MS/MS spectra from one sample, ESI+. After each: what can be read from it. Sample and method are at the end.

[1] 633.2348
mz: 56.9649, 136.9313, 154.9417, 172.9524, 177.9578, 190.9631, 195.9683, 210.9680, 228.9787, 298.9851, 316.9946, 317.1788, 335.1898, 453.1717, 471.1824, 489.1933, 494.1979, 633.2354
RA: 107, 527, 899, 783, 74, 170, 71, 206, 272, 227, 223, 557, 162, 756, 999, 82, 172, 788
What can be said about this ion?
Neutral losses: C6H10O5 to 471.1824, C6H12O6 to 453.1717. Collision energy 27.5.

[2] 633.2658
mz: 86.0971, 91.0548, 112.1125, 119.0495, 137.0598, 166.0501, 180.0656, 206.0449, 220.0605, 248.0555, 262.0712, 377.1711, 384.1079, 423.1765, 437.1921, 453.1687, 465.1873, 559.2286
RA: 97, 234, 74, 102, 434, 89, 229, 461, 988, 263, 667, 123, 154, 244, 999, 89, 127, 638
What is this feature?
Small ions: 112.1125 C7H14N+, 91.0548 C7H7+, 86.0971 C5H12N+. Often a marker: 91.0548 (benzyl or tropylium); isomers are possible. Candidate ion formulas, none certain: C31H41N2O12+, score 0.31. Collision energy 27.5.

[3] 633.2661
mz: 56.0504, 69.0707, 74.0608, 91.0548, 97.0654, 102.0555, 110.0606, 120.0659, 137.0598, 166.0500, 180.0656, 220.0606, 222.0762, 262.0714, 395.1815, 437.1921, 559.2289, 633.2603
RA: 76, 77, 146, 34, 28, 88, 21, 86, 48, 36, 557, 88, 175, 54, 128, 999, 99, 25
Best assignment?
Small ions: 120.0659 C4H10NO3+, 102.0555 C4H8NO2+. Candidate ion formulas, none certain: C31H41N2O12+, score 0.27. Collision energy 27.5.

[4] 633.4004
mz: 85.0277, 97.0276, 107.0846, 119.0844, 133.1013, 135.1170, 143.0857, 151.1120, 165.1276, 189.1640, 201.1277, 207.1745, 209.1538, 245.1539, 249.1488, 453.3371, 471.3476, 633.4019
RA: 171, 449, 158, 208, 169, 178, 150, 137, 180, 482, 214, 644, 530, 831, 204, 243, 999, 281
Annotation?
Neutral losses: C6H10O5 to 471.3476, C6H12O6 to 453.3371. Peaks explained: 471.3476 C30H47O4+, 245.1539 C16H21O2+, 209.1538 C13H21O2+, 207.1745 C14H23O+. Best ion formula, uncertain: C36H57O9+. Confidence 0.83. Collision energy 27.5.

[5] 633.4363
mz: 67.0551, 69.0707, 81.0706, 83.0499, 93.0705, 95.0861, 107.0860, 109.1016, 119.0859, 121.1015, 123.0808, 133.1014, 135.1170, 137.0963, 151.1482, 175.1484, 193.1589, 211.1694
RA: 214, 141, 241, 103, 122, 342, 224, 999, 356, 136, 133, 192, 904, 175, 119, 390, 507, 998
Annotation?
Fragment formulas: 211.1694 C13H23O2+, 135.1170 C10H15+, 109.1016 C8H13+. Best ion formula, uncertain: C37H61O8+. Confidence 0.56. Collision energy 27.5.

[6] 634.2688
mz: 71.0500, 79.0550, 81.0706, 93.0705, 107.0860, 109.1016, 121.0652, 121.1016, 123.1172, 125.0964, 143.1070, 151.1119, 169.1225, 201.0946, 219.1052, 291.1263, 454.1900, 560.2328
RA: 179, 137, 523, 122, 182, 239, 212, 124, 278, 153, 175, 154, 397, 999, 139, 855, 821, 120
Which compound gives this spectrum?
Small ions: 169.1225 C10H17O2+, 123.1172 C9H15+, 109.1016 C8H13+. Candidate ion formulas, none certain: C32H44NO10S+, score 0.49. Collision energy 27.5.

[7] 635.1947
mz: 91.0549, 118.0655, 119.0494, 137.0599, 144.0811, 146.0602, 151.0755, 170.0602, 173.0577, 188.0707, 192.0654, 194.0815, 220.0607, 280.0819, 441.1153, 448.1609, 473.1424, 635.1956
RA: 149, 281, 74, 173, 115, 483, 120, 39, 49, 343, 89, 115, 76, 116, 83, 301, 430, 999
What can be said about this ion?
Neutral losses: C6H10O5 to 473.1424. Small ions: 144.0811 C10H10N+, 118.0655 C8H8N+, 91.0549 C7H7+. Often a marker: 91.0549 (benzyl or tropylium); isomers are possible. Collision energy 27.5.

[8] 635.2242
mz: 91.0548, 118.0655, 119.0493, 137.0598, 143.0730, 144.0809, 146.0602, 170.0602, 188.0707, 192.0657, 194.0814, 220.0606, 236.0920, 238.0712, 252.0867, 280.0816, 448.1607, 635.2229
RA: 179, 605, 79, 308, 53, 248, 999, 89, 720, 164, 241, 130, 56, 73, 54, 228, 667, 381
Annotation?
Small ions: 144.0809 C10H10N+, 118.0655 C8H8N+, 91.0548 C7H7+. Often a marker: 91.0548 (benzyl or tropylium); isomers are possible. Candidate ion formulas, none certain: C33H35N2O11+, score 0.26. Collision energy 27.5.

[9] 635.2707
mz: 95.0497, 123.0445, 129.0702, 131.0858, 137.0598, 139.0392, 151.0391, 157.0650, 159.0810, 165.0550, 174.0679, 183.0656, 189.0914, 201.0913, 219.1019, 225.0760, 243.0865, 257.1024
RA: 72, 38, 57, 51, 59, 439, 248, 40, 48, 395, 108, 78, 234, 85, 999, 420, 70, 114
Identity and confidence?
Fragment formulas: 225.0760 C11H13O5+, 219.1019 C13H15O3+, 139.0392 C7H7O3+. Best ion formula, uncertain: C32H43O13+. Confidence 0.65. Collision energy 27.5.

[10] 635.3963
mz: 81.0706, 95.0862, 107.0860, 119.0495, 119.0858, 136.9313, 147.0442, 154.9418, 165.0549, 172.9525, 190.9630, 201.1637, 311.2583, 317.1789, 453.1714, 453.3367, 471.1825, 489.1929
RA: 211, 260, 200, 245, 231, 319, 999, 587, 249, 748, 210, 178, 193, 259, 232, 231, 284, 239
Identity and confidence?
Small ions: 119.0858 C9H11+, 95.0862 C7H11+, 81.0706 C6H9+. Collision energy 27.5.

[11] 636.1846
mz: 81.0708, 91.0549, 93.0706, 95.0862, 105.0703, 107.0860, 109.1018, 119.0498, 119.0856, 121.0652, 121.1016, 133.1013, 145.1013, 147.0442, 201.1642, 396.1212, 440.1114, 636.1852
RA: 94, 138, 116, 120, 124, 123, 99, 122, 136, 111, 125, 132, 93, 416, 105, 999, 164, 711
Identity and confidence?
Small ions: 133.1013 C10H13+, 119.0856 C9H11+, 91.0549 C7H7+. Candidate ion formulas, none certain: C34H31NNaO10+, score 0.21. Collision energy 27.5.

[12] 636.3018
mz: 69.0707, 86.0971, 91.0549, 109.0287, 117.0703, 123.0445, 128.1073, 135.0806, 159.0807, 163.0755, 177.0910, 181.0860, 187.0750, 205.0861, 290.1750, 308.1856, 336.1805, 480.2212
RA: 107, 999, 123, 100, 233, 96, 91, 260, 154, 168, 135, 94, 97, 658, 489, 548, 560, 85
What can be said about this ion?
Assigned ions: 336.1805 C18H26NO5+, 308.1856 C17H26NO4+, 290.1750 C17H24NO3+, 205.0861 C12H13O3+, 135.0806 C9H11O+, 86.0971 C5H12N+. Best ion formula, uncertain: C32H46NO12+. Confidence 0.59. Collision energy 27.5.

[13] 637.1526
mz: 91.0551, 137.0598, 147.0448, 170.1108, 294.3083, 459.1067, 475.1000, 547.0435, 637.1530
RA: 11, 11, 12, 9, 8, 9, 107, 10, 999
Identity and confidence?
Neutral losses: C6H10O5 to 475.1000. Assigned ions: 475.1000 C24H20NaO9+, 147.0448 C9H7O2+, 137.0598 C8H9O2+, 91.0551 C7H7+. Best ion formula, uncertain: C30H30NaO14+. Confidence 0.74. Collision energy 27.5.

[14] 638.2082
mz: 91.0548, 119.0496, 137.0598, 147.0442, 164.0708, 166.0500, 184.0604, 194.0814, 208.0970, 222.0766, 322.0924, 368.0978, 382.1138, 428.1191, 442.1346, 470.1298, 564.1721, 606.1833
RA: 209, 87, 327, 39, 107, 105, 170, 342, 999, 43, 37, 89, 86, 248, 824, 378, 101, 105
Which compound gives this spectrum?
Neutral losses: CH4O to 606.1833. Fragment formulas: 470.1298 C20H24NO12+, 442.1346 C19H24NO11+, 208.0970 C11H14NO3+, 194.0814 C10H12NO3+. C29H36NO15+; most likely C29H35NO15 as [M+H]+. No structure assigned. Confidence 0.85. Collision energy 27.5.

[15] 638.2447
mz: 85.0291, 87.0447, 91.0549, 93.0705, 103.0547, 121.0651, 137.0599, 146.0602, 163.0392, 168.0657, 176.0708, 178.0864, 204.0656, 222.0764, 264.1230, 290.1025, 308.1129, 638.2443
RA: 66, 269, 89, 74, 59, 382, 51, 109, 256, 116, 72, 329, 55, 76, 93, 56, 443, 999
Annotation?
Candidate ion formulas, none certain: C30H40NO14+, score 0.77. If C30H40NO14+: peaks explained: 308.1129 C15H18NO6+, 178.0864 C10H12NO2+, 121.0651 C8H9O+, 87.0447 C4H7O2+. Collision energy 27.5.

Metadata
Species named by the depositors: Osmanthus fragrans
Mass spectrometer: Q Exactive
Title: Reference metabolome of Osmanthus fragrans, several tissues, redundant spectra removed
